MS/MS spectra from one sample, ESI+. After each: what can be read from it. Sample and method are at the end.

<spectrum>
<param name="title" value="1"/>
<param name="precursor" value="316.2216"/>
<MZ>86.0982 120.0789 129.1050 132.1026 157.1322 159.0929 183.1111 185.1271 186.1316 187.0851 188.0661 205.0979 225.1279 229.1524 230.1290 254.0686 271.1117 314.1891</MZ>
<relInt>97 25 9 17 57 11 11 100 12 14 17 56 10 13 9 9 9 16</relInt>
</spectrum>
Ion formula probably C15H30N3O4+. This scan alone may not settle the call. Eluted at 2.5 min.

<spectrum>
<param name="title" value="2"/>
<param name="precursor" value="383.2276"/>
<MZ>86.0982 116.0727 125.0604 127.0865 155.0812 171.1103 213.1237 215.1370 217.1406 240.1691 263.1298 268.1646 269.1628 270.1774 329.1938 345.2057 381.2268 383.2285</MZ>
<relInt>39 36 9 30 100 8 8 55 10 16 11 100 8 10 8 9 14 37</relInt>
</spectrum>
Ion formula probably C18H31N4O5+. This scan alone may not settle the call. Eluted at 2.5 min.

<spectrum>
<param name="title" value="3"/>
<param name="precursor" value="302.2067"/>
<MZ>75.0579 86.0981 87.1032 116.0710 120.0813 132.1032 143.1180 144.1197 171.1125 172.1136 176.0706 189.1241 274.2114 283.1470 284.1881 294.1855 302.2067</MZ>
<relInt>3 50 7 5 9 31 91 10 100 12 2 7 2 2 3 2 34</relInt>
<ann>"" "" "" "C5H10NO2+ (C9H18N2O2 lost)" "C8H10N+ (C6H18N2O4 lost)" "" "C7H15N2O+ (C7H13NO3 lost)" "" "C8H15N2O2+ (C6H13NO2 lost)" "" "" "C8H17N2O3+ (C6H11NO lost)" "" "" "" "" "C14H28N3O4+ precursor"</ann>
</spectrum>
C14H28N3O4+; most likely C14H27N3O4 as [M+H]+. No structure assigned. This scan alone may not settle the call. Eluted at 2.5 min.
Ranked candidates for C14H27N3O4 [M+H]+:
- 0.16 Ala-Leu-Val, CC(C)CC(NC(=O)C(C)N)C(=O)NC(C(=O)O)C(C)C
- 0.08 Ala-Ile-Val, CCC(C)C(NC(=O)C(C)N)C(=O)NC(C(=O)O)C(C)C
- 0.03 Ala-Val-Leu, CC(C)CC(NC(=O)C(NC(=O)C(C)N)C(C)C)C(=O)O
- 0.73 not listed

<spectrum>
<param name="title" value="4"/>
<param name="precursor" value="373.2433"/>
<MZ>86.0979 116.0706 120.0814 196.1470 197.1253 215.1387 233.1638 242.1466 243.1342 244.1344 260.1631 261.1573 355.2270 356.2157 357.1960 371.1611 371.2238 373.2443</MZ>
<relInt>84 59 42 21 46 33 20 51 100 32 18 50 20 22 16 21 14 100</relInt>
<ann>"" "C5H10NO2+" "C8H10N+" "" "C5H17N4O4+ (C12H16O lost)" "C10H19N2O3+ (C7H14N2O2 lost)" "" "" "C11H19N2O4+ (C6H14N2O lost)" "C15H18NO2+ (C2H15N3O3 lost)" "" "" "" "" "" "" "" "C17H33N4O5+ precursor"</ann>
</spectrum>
Ion formula probably C17H33N4O5+. This scan alone may not settle the call. Eluted at 2.6 min.
Ranked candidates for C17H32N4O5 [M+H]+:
- 0.04 Ile-Gln-Ile, CCC(C)C(N)C(=O)NC(CCC(N)=O)C(=O)NC(C(=O)O)C(C)CC
- 0.03 Leu-Gln-Leu, CC(C)CC(N)C(=O)NC(CCC(N)=O)C(=O)NC(CC(C)C)C(=O)O
- 0.03 Leu-Gln-Ile, CCC(C)C(NC(=O)C(CCC(N)=O)NC(=O)C(N)CC(C)C)C(=O)O
- 0.90 not listed

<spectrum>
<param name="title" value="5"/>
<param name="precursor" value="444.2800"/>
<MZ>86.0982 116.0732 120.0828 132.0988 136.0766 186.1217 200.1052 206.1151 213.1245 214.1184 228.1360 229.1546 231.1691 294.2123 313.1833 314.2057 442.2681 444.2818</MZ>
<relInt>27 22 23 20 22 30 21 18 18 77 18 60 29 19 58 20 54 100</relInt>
<ann>"" "" "" "" "C8H10NO+" "" "" "" "C10H17N2O3+" "C9H16N3O3+" "" "C11H21N2O3+" "" "" "" "" "" "C20H38N5O6+ precursor"</ann>
</spectrum>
Ion formula probably C20H38N5O6+. This scan alone may not settle the call. Eluted at 2.6 min.

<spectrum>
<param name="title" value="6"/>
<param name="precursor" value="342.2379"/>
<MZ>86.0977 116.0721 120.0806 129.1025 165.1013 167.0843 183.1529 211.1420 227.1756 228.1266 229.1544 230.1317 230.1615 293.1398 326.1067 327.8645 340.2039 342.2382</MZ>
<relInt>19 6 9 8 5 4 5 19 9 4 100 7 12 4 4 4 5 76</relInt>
<ann>"" "" "C8H10N+" "C6H13N2O+" "" "" "" "" "C12H23N2O2+ (C5H9NO2 lost)" "" "C11H21N2O3+ (C6H11NO lost)" "" "" "" "" "" "" "C17H32N3O4+ precursor"</ann>
</spectrum>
C17H32N3O4+; most likely C17H31N3O4 as [M+H]+. No structure assigned. This scan alone may not settle the call. Eluted at 2.6 min.
Ranked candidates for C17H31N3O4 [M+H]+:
- 0.19 diprotin A, CCC(C)C(N)C(=O)N1CCCC1C(=O)NC(C(=O)O)C(C)CC
- 0.03 Leu-Pro-Ile, CCC(C)C(NC(=O)C1CCCN1C(=O)C(N)CC(C)C)C(=O)O
- 0.03 Ile-Pro-Leu, CCC(C)C(N)C(=O)N1CCCC1C(=O)NC(CC(C)C)C(=O)O
- 0.75 not listed

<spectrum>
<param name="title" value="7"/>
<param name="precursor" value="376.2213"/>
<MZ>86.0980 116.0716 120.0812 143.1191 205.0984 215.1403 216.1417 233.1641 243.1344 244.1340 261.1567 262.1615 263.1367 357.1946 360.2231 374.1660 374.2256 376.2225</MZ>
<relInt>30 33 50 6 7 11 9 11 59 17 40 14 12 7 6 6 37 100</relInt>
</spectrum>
The ion is C20H30N3O4+. This scan alone may not settle the call. Eluted at 2.6 min.

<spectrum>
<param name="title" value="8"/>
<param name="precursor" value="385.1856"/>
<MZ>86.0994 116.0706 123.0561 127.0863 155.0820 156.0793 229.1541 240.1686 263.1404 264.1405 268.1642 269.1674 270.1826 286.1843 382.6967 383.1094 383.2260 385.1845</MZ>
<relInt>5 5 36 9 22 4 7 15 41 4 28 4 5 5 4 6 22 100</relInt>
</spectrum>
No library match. No formula scored well. By mass alone: 155.0820 C7H11N2O2+, 123.0561 C6H7N2O+, 116.0706 C5H10NO2+. Eluted at 2.6 min.

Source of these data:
Organism or sample type: Mus musculus
MS platform: maXis
This injection: treatment: high-fat diet; extract: ethanol-water (9:1); material: feces; strain: FVB; method: reverse phase C18, ESI positive, maXis Impact HD; antibiotics: none; health: NASH driven HCC, TGFbrko; time: 5 months
Project: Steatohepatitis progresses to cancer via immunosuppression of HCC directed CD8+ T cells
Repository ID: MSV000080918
